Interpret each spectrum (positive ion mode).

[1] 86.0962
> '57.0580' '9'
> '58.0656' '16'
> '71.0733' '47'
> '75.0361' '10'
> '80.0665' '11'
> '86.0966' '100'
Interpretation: Ion C5H12N+, likely [M+H]+ of C5H11N; structure open. (p = 0.71). RT 25.5 min. Energy setting: 53.
Possible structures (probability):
12% 2-ethyl-1-methylaziridine, CCC1CN1C as [M+H]+
7% n,n,n-trimethylethenaminium, C=C[N+](C)(C)C as [M]+
6% 1,1-dimethylazetidin-1-ium, C[N+]1(C)CCC1 as [M]+
75% not listed
Peaks:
m/z 58.0656 C3H8N+ (C2H4 lost)
m/z 86.0966 precursor

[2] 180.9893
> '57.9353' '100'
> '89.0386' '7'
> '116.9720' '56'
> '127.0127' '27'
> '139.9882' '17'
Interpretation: Likely inorganic or metal-containing ion. (p = 0.80) The spectrum may be mixed. RT 24.2 min. Energy setting: 53.

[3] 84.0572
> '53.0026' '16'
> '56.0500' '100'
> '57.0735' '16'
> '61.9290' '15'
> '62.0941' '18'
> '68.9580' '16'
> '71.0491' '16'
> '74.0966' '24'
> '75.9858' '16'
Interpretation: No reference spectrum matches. No confident formula. The spectrum may be mixed. RT 22.5 min. Energy setting: 53.

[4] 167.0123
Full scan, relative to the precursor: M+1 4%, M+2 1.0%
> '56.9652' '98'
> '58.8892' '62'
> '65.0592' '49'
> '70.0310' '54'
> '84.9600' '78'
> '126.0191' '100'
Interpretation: Likely inorganic or metal-containing ion. This scan alone may not settle the call. (p = 0.78). RT 22.8 min. Energy setting: 53.

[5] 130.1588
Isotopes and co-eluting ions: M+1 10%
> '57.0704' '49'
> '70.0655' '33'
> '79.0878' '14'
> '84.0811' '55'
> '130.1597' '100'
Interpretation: Ion formula C8H20N+; adduct and structure open. RT 25.1 min. Energy setting: 53.

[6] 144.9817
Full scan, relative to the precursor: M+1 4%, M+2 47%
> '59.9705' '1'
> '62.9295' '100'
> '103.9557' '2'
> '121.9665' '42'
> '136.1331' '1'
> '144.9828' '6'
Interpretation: Likely inorganic or metal-containing ion. (p = 0.80). RT 22.9 min. Energy setting: 53.

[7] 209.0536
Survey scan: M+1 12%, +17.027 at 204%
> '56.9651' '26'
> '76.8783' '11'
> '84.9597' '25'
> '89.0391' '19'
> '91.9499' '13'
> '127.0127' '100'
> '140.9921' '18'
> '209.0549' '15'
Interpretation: Ion formula C12H12ClO+; adduct and structure open. What was isolated is the M+2 isotope of that ion. RT 22.7 min. Energy setting: 53.

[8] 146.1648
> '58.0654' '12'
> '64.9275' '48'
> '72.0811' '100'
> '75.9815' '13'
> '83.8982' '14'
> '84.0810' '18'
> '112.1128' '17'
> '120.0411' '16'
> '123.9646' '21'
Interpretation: Likely spermidine, NCCCCNCCCN (C7H19N3, [M+H]+). Much of the strong signal is not assigned to this ion. The spectrum may be mixed. RT 22.3 min. Energy setting: 53.

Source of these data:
Organism: Rattus norvegicus
Instrument: Thermo Q Exactive Orbitrap
Study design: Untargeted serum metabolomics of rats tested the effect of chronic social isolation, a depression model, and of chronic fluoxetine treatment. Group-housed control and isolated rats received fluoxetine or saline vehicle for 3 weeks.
Sample metadata: treatment: vehicle (saline); health: control (group housed); time: 3 weeks treatment; material: serum; group: Control
Title: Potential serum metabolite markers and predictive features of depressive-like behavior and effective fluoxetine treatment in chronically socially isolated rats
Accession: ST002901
